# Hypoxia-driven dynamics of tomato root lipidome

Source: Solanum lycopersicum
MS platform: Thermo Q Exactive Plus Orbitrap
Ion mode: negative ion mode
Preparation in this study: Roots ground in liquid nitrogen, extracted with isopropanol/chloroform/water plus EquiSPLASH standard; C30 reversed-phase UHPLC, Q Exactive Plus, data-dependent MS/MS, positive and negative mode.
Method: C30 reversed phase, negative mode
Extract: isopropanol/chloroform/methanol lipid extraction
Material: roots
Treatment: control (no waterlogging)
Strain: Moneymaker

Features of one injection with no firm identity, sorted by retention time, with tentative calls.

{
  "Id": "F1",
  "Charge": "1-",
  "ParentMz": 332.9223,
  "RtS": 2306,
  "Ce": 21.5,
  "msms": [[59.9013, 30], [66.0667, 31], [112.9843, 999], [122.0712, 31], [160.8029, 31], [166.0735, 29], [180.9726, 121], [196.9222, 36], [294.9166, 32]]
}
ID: Probably not a sample metabolite as such: salt cluster ion, C5HO6F6NaK-. This scan alone may not settle the call.

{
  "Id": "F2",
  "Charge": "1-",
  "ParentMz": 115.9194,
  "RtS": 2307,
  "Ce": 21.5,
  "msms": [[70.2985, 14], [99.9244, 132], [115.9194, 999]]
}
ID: Reads as inorganic or metal-containing ion. This scan alone may not settle the call.

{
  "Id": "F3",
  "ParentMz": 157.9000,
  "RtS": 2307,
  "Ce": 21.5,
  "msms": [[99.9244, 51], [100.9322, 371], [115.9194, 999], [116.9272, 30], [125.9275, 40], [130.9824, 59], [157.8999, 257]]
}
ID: Reads as inorganic or metal-containing ion.
